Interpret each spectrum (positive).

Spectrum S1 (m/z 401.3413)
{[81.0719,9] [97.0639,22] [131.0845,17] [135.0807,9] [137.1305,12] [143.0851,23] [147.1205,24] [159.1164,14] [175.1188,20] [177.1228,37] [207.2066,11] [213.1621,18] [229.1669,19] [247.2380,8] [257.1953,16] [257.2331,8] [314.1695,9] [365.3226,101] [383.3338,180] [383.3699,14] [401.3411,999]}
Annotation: Likely formula C27H44O2 ([M+H]+, ion C27H45O2+). RT = 223 s

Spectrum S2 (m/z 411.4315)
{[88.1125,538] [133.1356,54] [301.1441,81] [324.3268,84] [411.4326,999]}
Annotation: Tentative composition C26H55N2O+. RT = 265 s.
Possible structures for C26H55N2O [M]+ (probability): diethyl-methyl-[3-(octadecanoylamino)propyl]azanium, CCCCCCCCCCCCCCCCCC(=O)NCCC[N+](C)(CC)CC (0.18); dimethyl-[3-(octadecanoylamino)propyl]-propylazanium, CCCCCCCCCCCCCCCCCC(=O)NCCC[N+](C)(C)CCC (0.03); other (0.79)
Fragment ions: 88.1125 C5H14N+; 324.3268 C21H42NO+; 411.4326 C26H55N2O+ (precursor)

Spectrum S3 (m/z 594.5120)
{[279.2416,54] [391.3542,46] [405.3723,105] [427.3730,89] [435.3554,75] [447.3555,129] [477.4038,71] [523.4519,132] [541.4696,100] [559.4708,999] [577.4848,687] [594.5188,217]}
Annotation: Likely formula C36H64O5 ([M+NH4]+, ion C36H68NO5+). RT = 191 s.
Fragment ions: 405.3723 C27H49O2+; 523.4519 C36H59O2+; 559.4708 C36H63O4+; 577.4848 C36H65O5+

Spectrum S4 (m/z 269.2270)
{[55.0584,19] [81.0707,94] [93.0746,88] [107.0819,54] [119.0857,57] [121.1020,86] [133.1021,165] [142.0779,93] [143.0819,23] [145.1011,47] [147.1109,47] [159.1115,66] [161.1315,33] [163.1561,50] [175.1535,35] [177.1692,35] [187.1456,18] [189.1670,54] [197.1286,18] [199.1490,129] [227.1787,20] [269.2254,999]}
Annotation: Tentative composition C20H29+. RT = 156 s.
Fragment ions: 81.0707 C6H9+; 119.0857 C9H11+; 121.1020 C9H13+; 133.1021 C10H13+; 142.0779 C11H10+•; 145.1011 C11H13+; 161.1315 C12H17+; 199.1490 C15H19+; 227.1787 C17H23+; 269.2254 C20H29+ (precursor)

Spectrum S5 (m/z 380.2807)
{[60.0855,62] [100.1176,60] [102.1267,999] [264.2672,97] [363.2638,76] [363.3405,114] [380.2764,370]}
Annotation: Fragments with one fitting formula: 102.1267 C6H16N+. Candidate ion formulas, none certain: C22H38NO4+ 0.48. RT = 203 s

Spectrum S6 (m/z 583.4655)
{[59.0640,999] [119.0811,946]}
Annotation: Tentative composition C36H64NaO4+. This ion alone may not settle the call. RT = 267 s

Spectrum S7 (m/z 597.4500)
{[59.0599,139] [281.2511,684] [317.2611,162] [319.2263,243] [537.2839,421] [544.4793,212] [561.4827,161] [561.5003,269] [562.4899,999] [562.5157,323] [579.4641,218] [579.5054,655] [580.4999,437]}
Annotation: Tentative composition C36H62NaO5+. This ion alone may not settle the call. RT = 183 s

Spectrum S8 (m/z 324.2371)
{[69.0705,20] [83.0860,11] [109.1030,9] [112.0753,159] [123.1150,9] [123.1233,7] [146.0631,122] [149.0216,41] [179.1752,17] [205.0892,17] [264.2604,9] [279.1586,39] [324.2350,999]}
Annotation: Candidate ion formulas, none certain: C19H34NOS+ 0.55. The first would be C19H33NOS as [M+H]+. Under C19H34NOS+: peaks explained: 146.0631 C6H12NOS+, 112.0753 C6H10NO+, 83.0860 C6H11+, 69.0705 C5H9+. RT = 211 s

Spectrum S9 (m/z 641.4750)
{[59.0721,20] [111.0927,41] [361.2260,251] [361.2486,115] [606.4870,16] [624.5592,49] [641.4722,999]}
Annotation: Tentative composition C35H65N2O8+. This ion alone may not settle the call. RT = 181 s

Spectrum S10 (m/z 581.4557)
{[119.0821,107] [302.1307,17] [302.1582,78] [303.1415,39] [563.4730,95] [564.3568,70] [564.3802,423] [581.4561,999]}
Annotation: Ion formula C36H62NaO4+; adduct and structure open. This ion alone may not settle the call. RT = 234 s

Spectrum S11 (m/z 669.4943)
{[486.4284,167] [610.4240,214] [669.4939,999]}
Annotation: Likely formula C35H71N2O6P ([M+Na]+, ion C35H71N2NaO6P+). Class: Sphingolipids. RT = 260 s.
Fragment ions: 610.4240 C32H62NNaO6P+; 669.4939 C35H71N2NaO6P+ (precursor)

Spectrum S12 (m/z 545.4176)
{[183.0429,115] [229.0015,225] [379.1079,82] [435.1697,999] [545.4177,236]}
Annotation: Tentative composition C32H58NaO5+. This ion alone may not settle the call. Some main peaks are unassigned, so the spectrum may be mixed. RT = 178 s

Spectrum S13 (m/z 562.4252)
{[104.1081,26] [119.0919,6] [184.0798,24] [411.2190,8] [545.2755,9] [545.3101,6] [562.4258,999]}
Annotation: A weak lead: LPC O-22:2, C30H60NO6P, [M+H]+. RT = 188 s

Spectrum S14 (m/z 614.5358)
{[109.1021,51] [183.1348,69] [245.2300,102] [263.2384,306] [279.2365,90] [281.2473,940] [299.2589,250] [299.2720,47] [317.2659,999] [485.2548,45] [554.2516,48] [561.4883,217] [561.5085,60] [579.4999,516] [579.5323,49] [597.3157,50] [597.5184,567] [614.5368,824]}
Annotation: Likely formula C36H68O6 ([M+NH4]+, ion C36H72NO6+). RT = 168 s.
Fragment ions: 109.1021 C8H13+; 263.2384 C18H31O+; 281.2473 C18H33O2+; 299.2589 C18H35O3+; 299.2720 C22H35+; 561.4883 C36H65O4+; 561.5085 C33H69O6+; 579.4999 C36H67O5+; 614.5368 C36H72NO6+ (precursor)

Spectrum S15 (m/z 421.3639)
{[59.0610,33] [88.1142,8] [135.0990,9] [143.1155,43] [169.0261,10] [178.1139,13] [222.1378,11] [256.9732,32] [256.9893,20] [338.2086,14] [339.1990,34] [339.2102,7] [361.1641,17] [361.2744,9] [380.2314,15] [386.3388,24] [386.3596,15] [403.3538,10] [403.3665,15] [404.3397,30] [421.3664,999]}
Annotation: Precursor loses H2O to 403.3538. Fragments with one fitting formula: 59.0610 C2H7N2+. RT = 199 s

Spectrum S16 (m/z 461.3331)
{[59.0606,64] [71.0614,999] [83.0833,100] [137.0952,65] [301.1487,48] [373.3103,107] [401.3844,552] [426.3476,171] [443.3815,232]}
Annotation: Fragments with one fitting formula: 71.0614 C3H7N2+, 59.0606 C2H7N2+. RT = 244 s

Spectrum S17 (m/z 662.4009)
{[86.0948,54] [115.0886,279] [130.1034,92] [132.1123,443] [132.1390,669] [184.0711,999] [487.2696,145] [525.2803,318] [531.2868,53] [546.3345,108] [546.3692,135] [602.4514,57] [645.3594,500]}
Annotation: Fragments with one fitting formula: 132.1390 C7H18NO+, 132.1123 C5H14N3O+. RT = 132 s

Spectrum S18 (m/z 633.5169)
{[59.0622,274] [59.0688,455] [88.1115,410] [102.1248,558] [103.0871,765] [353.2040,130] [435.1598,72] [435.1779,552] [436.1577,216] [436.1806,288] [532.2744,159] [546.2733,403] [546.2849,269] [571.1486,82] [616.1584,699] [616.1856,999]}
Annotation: Tentative composition C38H69N2O5+. This ion alone may not settle the call. RT = 181 s

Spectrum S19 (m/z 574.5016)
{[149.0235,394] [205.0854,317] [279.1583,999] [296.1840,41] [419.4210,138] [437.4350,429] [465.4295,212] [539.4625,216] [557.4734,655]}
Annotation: Precursor loses NH3 to 557.4734, H2O + NH3 to 539.4625. RT = 254 s

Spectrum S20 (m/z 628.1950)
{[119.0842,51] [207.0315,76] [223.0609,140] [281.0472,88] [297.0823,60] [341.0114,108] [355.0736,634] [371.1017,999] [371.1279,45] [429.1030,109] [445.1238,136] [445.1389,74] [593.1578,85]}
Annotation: Reads as siloxane background ion. RT = 237 s

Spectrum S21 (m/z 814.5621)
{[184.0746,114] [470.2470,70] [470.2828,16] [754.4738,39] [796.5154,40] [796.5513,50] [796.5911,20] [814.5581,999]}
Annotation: Likely formula C44H80NO10P ([M+H]+, ion C44H81NO10P+). Class: Glycerophospholipids. RT = 192 s.
Fragment ions: 754.4738 C41H71O10P+•; 796.5513 C44H79NO9P+; 814.5581 C44H81NO10P+ (precursor)

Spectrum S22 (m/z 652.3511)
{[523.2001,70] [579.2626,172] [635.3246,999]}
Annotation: Tentative composition C34H56NO7P2+. RT = 224 s.
Fragment ions: 523.2001 C26H37O7P2+; 579.2626 C30H45O7P2+; 635.3246 C34H53O7P2+

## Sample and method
Sample metadata: run type: pooled QC
Dataset: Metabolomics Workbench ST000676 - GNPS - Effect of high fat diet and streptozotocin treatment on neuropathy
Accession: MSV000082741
